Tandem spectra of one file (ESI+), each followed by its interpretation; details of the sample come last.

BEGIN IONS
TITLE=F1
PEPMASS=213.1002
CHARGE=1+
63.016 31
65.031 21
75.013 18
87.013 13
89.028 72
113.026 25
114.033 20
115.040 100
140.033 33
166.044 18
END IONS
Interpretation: Tentative composition C13H13N2O+. This scan alone may not settle the call. Some main peaks are unassigned, so the spectrum may be mixed. Elutes at 70 s.

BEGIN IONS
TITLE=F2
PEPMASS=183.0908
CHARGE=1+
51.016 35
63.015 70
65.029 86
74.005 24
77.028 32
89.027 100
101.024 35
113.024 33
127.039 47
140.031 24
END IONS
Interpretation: Ion formula C12H11N2+; adduct and structure open. This scan alone may not settle the call. Some main peaks are unassigned, so the spectrum may be mixed. Elutes at 72 s.

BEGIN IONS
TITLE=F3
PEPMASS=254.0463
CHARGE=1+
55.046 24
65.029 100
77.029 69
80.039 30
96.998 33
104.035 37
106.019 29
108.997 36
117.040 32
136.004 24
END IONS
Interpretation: Formula: undetermined. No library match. Elutes at 73 s.

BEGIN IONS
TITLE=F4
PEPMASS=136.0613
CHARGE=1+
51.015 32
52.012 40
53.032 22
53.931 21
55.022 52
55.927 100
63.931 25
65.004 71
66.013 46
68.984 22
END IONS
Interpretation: Tentative composition C5H6N5+. This scan alone may not settle the call. Some main peaks are unassigned, so the spectrum may be mixed. Elutes at 74 s.

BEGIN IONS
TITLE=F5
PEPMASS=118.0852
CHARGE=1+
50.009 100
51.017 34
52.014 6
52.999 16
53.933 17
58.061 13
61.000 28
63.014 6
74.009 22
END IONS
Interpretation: Ion formula C5H12NO2+; adduct and structure open. This scan alone may not settle the call. Some main peaks are unassigned, so the spectrum may be mixed. Elutes at 75 s.

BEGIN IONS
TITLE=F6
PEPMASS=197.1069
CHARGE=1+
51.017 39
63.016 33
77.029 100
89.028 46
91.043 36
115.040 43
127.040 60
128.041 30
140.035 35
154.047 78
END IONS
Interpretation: Tentative composition C13H13N2+. This scan alone may not settle the call. Some main peaks are unassigned, so the spectrum may be mixed. Elutes at 76 s.

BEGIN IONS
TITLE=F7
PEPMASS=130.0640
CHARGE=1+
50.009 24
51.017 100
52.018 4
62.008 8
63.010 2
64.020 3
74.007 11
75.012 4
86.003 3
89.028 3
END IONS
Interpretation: Tentative composition C9H8N+. Some main peaks are unassigned, so the spectrum may be mixed. Elutes at 77 s.

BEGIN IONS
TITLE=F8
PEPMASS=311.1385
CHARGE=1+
58.029 13 C2H4NO+
71.059 16 C3H7N2+
77.038 97 C6H5+
79.053 14 C6H7+
91.053 100 C7H7+
92.054 16
103.053 26 C8H7+
107.048 67 C7H7O+
113.032 40
128.049 12 C9H6N+
END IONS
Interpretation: [M+H]+ of C18H18N2O3; a weak lead is cyclo(L-Tyr-Phe), O=C1NC(Cc2ccc(O)cc2)C(=O)NC1Cc1ccccc1 or something close to it. Class: Carboxylic acids and derivatives. Elutes at 78 s.
Ranked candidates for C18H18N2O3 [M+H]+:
- cyclo(L-Tyr-Phe), O=C1NC(Cc2ccc(O)cc2)C(=O)NC1Cc1ccccc1, p=33%
- none of these, p=67%

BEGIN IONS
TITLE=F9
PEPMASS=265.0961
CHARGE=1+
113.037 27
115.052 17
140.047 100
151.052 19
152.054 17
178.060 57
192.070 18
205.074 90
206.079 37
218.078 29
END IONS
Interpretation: Tentative composition C16H13N2O2+. This scan alone may not settle the call. Some main peaks are unassigned, so the spectrum may be mixed. Elutes at 80 s.

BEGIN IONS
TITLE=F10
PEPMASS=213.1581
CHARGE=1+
55.053 71 C4H7+
56.048 100 C3H6N+
65.035 33
70.067 18
78.033 20 C5H4N+
81.033 18 C5H5O+
92.024 42
92.034 31
94.037 29
107.042 26
END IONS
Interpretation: Ion formula C11H21N2O2+; adduct and structure open. This scan alone may not settle the call. Elutes at 81 s.

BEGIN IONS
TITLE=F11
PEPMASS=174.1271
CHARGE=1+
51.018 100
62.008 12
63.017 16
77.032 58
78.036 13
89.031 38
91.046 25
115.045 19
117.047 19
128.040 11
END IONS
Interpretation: Tentative composition C12H16N+. This scan alone may not settle the call. Some main peaks are unassigned, so the spectrum may be mixed. Elutes at 84 s.

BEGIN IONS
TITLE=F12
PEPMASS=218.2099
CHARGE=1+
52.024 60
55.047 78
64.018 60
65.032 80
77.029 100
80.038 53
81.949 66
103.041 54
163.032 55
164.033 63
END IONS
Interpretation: Tentative composition C12H28NO2+. This scan alone may not settle the call. Some main peaks are unassigned, so the spectrum may be mixed. Elutes at 85 s.

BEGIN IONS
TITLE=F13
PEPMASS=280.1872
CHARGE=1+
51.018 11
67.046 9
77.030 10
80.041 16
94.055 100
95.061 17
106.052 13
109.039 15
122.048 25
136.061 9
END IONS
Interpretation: Tentative composition C16H26NO3+. This scan alone may not settle the call. Some main peaks are unassigned, so the spectrum may be mixed. Elutes at 87 s.

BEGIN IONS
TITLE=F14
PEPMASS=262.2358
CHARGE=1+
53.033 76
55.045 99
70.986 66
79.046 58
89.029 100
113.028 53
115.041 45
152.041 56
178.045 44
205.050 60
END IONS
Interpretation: Tentative composition C14H32NO3+. This scan alone may not settle the call. Some main peaks are unassigned, so the spectrum may be mixed. Elutes at 87 s.

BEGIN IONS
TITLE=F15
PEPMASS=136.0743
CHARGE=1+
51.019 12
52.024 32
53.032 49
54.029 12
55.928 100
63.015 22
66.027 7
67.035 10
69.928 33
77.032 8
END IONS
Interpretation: Ion formula C8H10NO+; adduct and structure open. This scan alone may not settle the call. Some main peaks are unassigned, so the spectrum may be mixed. Elutes at 87 s.

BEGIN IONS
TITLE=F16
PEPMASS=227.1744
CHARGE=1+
63.022 60 C5H3+
65.037 91
68.048 43 C4H6N+
70.064 48 C4H8N+
74.014 54
77.036 70
103.053 100 C8H7+
115.051 54 C4H7N2O2+
128.045 43
139.052 50
END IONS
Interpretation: Tentative composition C12H23N2O2+. This scan alone may not settle the call. Elutes at 89 s.
Ranked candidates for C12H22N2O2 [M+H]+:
- 1-N,2-N-bis(prop-2-enoxy)cyclohexane-1,2-diamine, C=CCONC1CCCCC1NOCC=C, p=10%
- CC(=NOCC(O)CNC(C)(C)C)C1C=C1 (in silico), p=8%
- none of these, p=82%

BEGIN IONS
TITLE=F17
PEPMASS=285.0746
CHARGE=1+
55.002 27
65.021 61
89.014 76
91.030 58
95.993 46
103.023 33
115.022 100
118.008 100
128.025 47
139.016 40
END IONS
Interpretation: Ion formula C16H13O5+; adduct and structure open. This scan alone may not settle the call. Some main peaks are unassigned, so the spectrum may be mixed. Elutes at 93 s.

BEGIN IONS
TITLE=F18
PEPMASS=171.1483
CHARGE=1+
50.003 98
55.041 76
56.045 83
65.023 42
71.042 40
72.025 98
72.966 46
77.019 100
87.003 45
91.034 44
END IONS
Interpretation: Tentative composition C9H19N2O+. This scan alone may not settle the call. Some main peaks are unassigned, so the spectrum may be mixed. Elutes at 95 s.

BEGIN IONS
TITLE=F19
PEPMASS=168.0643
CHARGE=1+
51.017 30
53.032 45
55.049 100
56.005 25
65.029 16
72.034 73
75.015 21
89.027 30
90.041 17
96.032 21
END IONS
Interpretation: Tentative composition C8H10NO3+. This scan alone may not settle the call. Some main peaks are unassigned, so the spectrum may be mixed. Elutes at 97 s.

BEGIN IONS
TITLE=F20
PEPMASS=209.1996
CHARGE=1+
51.022 58 C4H3+
55.019 18
55.053 100 C4H7+
65.037 27 C5H5+
74.012 16
77.036 22
78.033 20 C5H4N+
79.053 12 C6H7+
115.050 18
166.060 12
END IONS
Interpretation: Ion formula C13H25N2+; adduct and structure open. This scan alone may not settle the call. Elutes at 98 s.
Ranked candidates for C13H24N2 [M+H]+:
- N,N'-dicyclohexylmethanimidamide, C(=NC1CCCCC1)NC1CCCCC1, p=13%
- none of these, p=87%

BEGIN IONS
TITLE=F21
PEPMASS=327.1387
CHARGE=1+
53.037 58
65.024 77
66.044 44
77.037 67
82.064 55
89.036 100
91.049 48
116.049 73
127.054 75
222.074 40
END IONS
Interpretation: Small ions: 127.054 C10H7+. Tentative formulas, best first: C11H23N2O9+ 0.11. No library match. Elutes at 98 s.

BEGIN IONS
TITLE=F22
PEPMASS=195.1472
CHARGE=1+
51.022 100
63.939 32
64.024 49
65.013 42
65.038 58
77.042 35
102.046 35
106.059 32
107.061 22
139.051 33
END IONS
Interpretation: Tentative composition C11H19N2O+. This scan alone may not settle the call. Some main peaks are unassigned, so the spectrum may be mixed. Elutes at 99 s.

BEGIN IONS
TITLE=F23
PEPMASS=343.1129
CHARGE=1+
55.017 83 C3H3O+
55.054 84 C4H7+
65.038 80 C5H5+
67.053 74
90.047 64
108.015 59
128.060 66
130.062 100
141.068 81
167.059 59
END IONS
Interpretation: Ion C17H20NaO6+, likely [M+Na]+ of C17H20O6; structure open. This ion alone may not settle the call. Elutes at 100 s.

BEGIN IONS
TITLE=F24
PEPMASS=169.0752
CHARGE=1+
62.013 20
63.021 74 C5H3+
65.037 100 C5H5+
75.022 31
88.026 35
89.038 71 C7H5+ (C4H4N2 lost)
90.031 22
113.037 28 C9H5+ (C2H4N2 lost)
114.047 25
115.052 36
END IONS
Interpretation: [M+H]+ of C11H8N2; best candidate, uncertain: Norharman, c1ccc2c(c1)[nH]c1cnccc12. Elutes at 100 s.
Ranked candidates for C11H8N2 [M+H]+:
- Norharman, c1ccc2c(c1)[nH]c1cnccc12, p=51%
- C1=Cc2c[nH]c3cccc(c23)C=N1, p=4%
- none of these, p=45%

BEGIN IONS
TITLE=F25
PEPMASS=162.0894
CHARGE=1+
51.023 100 C4H3+
52.029 21
63.022 17 C5H3+ (C5H9NO lost)
65.010 15
65.036 45
77.036 21
78.030 15
78.045 15
89.036 18
91.052 22
END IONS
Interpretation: Ion formula C10H12NO+; adduct and structure open. This scan alone may not settle the call. Elutes at 101 s.

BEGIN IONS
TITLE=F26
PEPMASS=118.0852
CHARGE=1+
50.014 79
51.022 100 C4H3+ (CH9NO2 lost)
52.023 13
53.014 15
53.037 30 C4H5+ (CH7NO2 lost)
62.017 13
62.928 14
63.024 34
67.030 11
77.038 12
END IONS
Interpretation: Tentative composition C5H12NO2+. Elutes at 101 s.

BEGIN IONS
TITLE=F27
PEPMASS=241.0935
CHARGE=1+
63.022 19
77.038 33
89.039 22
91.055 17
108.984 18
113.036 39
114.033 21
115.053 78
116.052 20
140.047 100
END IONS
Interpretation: Small ions: 89.039 C7H5+. Formula: undetermined. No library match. Elutes at 102 s.

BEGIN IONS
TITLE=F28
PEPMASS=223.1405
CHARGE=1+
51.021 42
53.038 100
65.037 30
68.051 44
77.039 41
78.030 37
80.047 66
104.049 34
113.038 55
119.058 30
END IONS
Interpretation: Formula: undetermined. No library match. Elutes at 102 s.

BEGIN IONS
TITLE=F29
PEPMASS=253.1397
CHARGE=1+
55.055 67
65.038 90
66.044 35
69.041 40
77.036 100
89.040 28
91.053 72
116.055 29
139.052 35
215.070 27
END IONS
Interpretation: Small ions: 55.055 C4H7+. Formula: undetermined. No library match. Elutes at 103 s.

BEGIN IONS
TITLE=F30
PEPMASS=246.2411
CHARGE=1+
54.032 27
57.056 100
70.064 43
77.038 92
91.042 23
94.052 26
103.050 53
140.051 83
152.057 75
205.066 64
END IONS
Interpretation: Tentative composition C14H32NO2+. This scan alone may not settle the call. Some main peaks are unassigned, so the spectrum may be mixed. Elutes at 104 s.

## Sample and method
Organism or sample type: Antarctic bacteria
MS platform: Agilent QTOF
Treatment: sodium nitroprusside (SNP)
Medium: IMA
Dataset: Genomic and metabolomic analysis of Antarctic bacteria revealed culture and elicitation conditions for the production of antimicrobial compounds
Keywords: Metabolome, Antarctic, Bacteria
Repository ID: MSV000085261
